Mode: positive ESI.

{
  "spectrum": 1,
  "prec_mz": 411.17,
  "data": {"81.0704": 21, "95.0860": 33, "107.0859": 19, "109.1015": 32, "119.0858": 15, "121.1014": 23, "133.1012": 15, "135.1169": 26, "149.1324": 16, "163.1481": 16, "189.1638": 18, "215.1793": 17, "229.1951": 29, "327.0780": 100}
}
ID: Fragments with one fitting formula: 163.1481 C12H19+, 149.1324 C11H17+, 135.1169 C10H15+, 133.1012 C10H13+, 119.0858 C9H11+, 109.1015 C8H13+, 107.0859 C8H11+, 95.0860 C7H11+, 81.0704 C6H9+. Retention 7.1 min.

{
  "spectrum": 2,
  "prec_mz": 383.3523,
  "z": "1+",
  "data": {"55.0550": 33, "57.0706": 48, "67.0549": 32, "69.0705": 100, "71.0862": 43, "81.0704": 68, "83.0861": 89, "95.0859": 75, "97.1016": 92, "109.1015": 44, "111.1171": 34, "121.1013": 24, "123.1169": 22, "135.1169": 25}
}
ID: Fragments with one fitting formula: 135.1169 C10H15+, 123.1169 C9H15+, 111.1171 C8H15+, 109.1015 C8H13+, 97.1016 C7H13+, 95.0859 C7H11+, 83.0861 C6H11+, 81.0704 C6H9+, 71.0862 C5H11+, 69.0705 C5H9+, 67.0549 C5H7+. Retention 7.2 min.

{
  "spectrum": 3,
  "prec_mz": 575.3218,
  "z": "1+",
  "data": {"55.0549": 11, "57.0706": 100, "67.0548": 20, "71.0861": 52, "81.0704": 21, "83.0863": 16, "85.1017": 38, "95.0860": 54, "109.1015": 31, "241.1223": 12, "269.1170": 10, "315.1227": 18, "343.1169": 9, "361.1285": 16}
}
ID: Fragments with one fitting formula: 109.1015 C8H13+, 95.0860 C7H11+, 85.1017 C6H13+, 81.0704 C6H9+, 71.0861 C5H11+, 67.0548 C5H7+. Retention 7.3 min.

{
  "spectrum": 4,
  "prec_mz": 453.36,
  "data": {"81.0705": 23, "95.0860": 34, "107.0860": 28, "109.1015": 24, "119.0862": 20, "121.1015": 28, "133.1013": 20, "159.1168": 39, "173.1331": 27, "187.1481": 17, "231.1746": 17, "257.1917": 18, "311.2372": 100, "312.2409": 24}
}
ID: Fragments with one fitting formula: 173.1331 C13H17+, 159.1168 C12H15+, 133.1013 C10H13+, 119.0862 C9H11+, 109.1015 C8H13+, 107.0860 C8H11+, 95.0860 C7H11+, 81.0705 C6H9+. Retention 7.3 min.

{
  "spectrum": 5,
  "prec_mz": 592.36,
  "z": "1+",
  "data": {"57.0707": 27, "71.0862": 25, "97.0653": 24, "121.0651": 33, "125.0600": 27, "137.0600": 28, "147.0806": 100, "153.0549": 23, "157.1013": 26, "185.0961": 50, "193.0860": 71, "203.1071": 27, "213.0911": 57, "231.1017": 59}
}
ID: Fragments with one fitting formula: 157.1013 C12H13+, 153.0549 C8H9O3+, 137.0600 C8H9O2+, 125.0600 C7H9O2+, 121.0651 C8H9O+, 97.0653 C6H9O+. Retention 7.3 min.

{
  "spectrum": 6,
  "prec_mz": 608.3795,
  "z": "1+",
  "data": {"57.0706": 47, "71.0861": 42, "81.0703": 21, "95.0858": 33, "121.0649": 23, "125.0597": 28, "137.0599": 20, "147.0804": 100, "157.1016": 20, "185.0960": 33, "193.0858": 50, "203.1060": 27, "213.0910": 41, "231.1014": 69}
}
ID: Fragments with one fitting formula: 157.1016 C12H13+, 147.0804 C10H11O+, 125.0597 C7H9O2+, 121.0649 C8H9O+, 95.0858 C7H11+, 81.0703 C6H9+, 71.0861 C5H11+. Retention 7.3 min.

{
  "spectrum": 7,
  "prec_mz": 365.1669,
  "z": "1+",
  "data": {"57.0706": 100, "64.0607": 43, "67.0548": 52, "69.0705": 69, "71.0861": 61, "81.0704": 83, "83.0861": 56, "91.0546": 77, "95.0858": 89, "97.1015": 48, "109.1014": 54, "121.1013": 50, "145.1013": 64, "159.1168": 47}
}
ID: Fragments with one fitting formula: 159.1168 C12H15+, 145.1013 C11H13+, 109.1014 C8H13+, 97.1015 C7H13+, 95.0858 C7H11+, 91.0546 C7H7+, 83.0861 C6H11+, 81.0704 C6H9+, 71.0861 C5H11+, 69.0705 C5H9+, 67.0548 C5H7+. Possible markers: 91.0546 (benzyl or tropylium). Retention 7.3 min.

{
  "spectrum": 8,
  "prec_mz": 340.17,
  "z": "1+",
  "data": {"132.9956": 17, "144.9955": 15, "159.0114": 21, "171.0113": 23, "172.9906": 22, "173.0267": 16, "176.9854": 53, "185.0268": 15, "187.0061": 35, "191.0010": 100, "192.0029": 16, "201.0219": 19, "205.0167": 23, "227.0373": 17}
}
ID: Not annotated. Retention 7.4 min.

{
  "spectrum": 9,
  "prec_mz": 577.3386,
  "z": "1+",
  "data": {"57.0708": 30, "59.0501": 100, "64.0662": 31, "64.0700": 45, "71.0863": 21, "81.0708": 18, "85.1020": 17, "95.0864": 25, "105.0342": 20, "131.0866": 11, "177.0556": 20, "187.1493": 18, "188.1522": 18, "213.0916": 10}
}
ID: No confident match or formula. Retention 7.4 min.

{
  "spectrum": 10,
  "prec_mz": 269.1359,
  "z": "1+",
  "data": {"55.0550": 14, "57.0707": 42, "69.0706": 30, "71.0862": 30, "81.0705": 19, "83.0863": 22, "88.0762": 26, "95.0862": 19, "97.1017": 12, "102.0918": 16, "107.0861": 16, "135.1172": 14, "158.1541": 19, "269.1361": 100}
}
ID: Fragments with one fitting formula: 107.0861 C8H11+, 102.0918 C5H12NO+, 97.1017 C7H13+, 95.0862 C7H11+, 88.0762 C4H10NO+, 81.0705 C6H9+. Retention 7.5 min.

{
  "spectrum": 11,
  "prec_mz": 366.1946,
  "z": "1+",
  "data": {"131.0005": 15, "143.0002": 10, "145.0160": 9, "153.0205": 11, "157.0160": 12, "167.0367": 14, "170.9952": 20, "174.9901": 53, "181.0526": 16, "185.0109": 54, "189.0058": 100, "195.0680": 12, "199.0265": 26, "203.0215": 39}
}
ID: Likely metal adduct ion. (p = 0.69). Retention 7.5 min.

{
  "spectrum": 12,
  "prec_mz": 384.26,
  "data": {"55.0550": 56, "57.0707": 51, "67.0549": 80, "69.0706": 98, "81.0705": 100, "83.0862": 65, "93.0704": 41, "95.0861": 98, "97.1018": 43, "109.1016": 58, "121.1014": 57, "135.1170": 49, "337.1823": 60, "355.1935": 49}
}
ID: Fragments with one fitting formula: 135.1170 C10H15+, 109.1016 C8H13+, 97.1018 C7H13+, 95.0861 C7H11+, 93.0704 C7H9+, 83.0862 C6H11+, 81.0705 C6H9+. Retention 7.5 min.

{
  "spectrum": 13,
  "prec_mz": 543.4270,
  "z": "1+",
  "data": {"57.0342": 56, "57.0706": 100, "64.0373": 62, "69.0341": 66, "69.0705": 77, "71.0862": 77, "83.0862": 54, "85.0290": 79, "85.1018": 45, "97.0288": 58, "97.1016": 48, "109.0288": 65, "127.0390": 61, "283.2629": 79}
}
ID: Fragments with one fitting formula: 127.0390 C6H7O3+, 109.0288 C6H5O2+, 97.1016 C7H13+, 97.0288 C5H5O2+, 85.1018 C6H13+, 85.0290 C4H5O2+, 83.0862 C6H11+, 71.0862 C5H11+, 69.0705 C5H9+, 69.0341 C4H5O+. Retention 7.6 min.

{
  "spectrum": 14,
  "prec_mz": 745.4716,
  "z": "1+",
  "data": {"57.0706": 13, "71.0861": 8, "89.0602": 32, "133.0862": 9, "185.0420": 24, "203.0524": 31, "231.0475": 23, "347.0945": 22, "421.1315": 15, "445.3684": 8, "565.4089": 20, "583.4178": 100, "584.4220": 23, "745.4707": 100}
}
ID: Fragments with one fitting formula: 133.0862 C6H13O3+, 89.0602 C4H9O2+, 71.0861 C5H11+. Possible markers: 89.0602 (polyethylene glycol unit). Retention 7.6 min.

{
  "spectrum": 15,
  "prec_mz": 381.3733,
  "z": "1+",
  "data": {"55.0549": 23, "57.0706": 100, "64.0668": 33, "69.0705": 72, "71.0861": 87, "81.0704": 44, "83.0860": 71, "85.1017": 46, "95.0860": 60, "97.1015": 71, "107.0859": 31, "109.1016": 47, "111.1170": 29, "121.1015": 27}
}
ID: Fragments with one fitting formula: 111.1170 C8H15+, 109.1016 C8H13+, 107.0859 C8H11+, 97.1015 C7H13+, 95.0860 C7H11+, 85.1017 C6H13+, 83.0860 C6H11+, 81.0704 C6H9+, 71.0861 C5H11+, 69.0705 C5H9+. Retention 7.6 min.

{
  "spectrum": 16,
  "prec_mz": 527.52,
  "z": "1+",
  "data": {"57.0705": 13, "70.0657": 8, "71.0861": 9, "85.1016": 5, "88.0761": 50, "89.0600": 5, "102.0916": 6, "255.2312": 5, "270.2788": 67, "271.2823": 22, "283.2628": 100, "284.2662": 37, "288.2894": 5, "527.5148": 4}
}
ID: Fragments with one fitting formula: 102.0916 C5H12NO+, 89.0600 C4H9O2+, 88.0761 C4H10NO+, 85.1016 C6H13+, 71.0861 C5H11+, 70.0657 C4H8N+. Retention 7.6 min.

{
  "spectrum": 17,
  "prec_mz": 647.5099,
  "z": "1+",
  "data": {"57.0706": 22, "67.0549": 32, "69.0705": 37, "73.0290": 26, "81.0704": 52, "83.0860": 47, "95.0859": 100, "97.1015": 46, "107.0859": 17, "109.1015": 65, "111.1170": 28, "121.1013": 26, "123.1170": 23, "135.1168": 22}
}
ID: Fragments with one fitting formula: 135.1168 C10H15+, 123.1170 C9H15+, 111.1170 C8H15+, 109.1015 C8H13+, 107.0859 C8H11+, 97.1015 C7H13+, 95.0859 C7H11+, 83.0860 C6H11+, 81.0704 C6H9+, 73.0290 C3H5O2+, 69.0705 C5H9+, 67.0549 C5H7+. Retention 7.6 min.

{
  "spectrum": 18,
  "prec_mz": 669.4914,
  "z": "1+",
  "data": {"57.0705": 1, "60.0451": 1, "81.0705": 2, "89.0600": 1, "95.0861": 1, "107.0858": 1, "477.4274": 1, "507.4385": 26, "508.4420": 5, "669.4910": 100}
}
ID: Fragments with one fitting formula: 81.0705 C6H9+. Retention 7.6 min.

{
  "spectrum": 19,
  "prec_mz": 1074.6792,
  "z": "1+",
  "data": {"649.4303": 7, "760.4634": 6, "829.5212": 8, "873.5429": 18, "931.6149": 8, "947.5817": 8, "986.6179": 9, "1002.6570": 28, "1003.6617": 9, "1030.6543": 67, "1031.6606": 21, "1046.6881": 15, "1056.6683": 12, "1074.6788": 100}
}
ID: No annotation. Retention 7.7 min.

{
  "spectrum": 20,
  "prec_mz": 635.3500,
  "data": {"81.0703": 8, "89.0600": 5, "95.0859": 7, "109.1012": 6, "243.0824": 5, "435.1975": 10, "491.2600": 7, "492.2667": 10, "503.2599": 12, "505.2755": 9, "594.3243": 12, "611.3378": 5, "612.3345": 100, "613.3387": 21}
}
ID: Fragments with one fitting formula: 109.1012 C8H13+, 95.0859 C7H11+, 89.0600 C4H9O2+, 81.0703 C6H9+. Retention 7.7 min.

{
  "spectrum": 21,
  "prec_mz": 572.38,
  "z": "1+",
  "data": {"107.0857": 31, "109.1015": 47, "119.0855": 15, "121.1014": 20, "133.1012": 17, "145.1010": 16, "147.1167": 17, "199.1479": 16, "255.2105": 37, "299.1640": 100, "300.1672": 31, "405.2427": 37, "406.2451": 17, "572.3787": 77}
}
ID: Fragments with one fitting formula: 147.1167 C11H15+, 145.1010 C11H13+, 133.1012 C10H13+, 119.0855 C9H11+, 109.1015 C8H13+, 107.0857 C8H11+. Retention 7.7 min.

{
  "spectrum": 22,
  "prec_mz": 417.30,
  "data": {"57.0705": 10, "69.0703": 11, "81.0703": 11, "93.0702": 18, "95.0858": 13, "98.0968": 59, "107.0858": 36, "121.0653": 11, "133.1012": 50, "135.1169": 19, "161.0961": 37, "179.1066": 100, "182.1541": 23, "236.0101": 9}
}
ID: Fragments with one fitting formula: 135.1169 C10H15+, 133.1012 C10H13+, 121.0653 C8H9O+, 107.0858 C8H11+, 98.0968 C6H12N+, 95.0858 C7H11+, 93.0702 C7H9+, 81.0703 C6H9+, 69.0703 C5H9+, 57.0705 C4H9+. Retention 7.8 min.

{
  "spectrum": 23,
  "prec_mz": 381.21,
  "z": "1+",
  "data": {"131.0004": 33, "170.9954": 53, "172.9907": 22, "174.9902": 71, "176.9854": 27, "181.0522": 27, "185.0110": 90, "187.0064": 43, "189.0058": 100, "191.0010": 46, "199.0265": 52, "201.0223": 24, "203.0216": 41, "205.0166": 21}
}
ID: Likely calcium adduct ion: CaC15H37N2O4S+. (p = 0.56). Retention 7.8 min.

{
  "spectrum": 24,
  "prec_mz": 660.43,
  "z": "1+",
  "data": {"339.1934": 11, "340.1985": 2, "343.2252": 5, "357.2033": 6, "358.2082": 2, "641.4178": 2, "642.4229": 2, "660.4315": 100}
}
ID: Unassigned. Retention 7.8 min.

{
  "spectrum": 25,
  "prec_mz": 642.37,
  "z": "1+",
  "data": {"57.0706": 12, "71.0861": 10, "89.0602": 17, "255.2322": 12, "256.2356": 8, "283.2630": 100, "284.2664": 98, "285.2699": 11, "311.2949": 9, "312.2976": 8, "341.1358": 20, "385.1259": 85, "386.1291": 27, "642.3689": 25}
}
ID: Fragments with one fitting formula: 89.0602 C4H9O2+, 71.0861 C5H11+. Possible markers: 89.0602 (polyethylene glycol unit). Retention 7.8 min.

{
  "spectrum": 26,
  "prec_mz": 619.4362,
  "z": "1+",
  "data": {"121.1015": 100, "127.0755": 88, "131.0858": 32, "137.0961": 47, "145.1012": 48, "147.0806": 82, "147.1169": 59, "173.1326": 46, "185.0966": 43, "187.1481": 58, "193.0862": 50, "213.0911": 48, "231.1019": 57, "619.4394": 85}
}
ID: Fragments with one fitting formula: 173.1326 C13H17+, 147.1169 C11H15+, 145.1012 C11H13+, 137.0961 C9H13O+, 131.0858 C10H11+, 127.0755 C7H11O2+. Retention 7.8 min.

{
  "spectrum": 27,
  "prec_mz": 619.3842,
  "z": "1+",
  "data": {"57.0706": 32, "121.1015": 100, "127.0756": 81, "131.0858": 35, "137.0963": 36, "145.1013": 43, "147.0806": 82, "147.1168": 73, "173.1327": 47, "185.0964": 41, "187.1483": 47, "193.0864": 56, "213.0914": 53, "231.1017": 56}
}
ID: Fragments with one fitting formula: 173.1327 C13H17+, 147.1168 C11H15+, 145.1013 C11H13+, 137.0963 C9H13O+, 131.0858 C10H11+, 127.0756 C7H11O2+. Retention 7.8 min.

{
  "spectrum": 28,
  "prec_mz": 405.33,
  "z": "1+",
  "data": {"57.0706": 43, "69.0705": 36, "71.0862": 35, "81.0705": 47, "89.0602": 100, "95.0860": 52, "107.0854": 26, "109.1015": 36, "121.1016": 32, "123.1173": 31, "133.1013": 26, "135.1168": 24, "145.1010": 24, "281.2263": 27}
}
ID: Fragments with one fitting formula: 145.1010 C11H13+, 135.1168 C10H15+, 133.1013 C10H13+, 123.1173 C9H15+, 109.1015 C8H13+, 107.0854 C8H11+, 95.0860 C7H11+, 89.0602 C4H9O2+, 81.0705 C6H9+, 71.0862 C5H11+, 69.0705 C5H9+. Possible markers: 89.0602 (polyethylene glycol unit). Retention 7.9 min.

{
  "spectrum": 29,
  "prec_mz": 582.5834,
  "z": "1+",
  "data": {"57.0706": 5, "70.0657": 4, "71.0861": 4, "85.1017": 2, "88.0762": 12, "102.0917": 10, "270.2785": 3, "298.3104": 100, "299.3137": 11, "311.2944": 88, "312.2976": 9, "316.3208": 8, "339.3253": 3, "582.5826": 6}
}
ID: Fragments with one fitting formula: 102.0917 C5H12NO+, 88.0762 C4H10NO+. Retention 7.9 min.

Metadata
Organism: Euphorbiaceae
Mass spectrometer: Q-Exactive Plus
Preparation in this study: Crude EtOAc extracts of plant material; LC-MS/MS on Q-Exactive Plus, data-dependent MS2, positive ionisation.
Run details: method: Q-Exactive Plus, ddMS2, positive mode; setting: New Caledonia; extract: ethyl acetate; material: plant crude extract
Dataset: New Caledonian Euphorbiaceae part2
MassIVE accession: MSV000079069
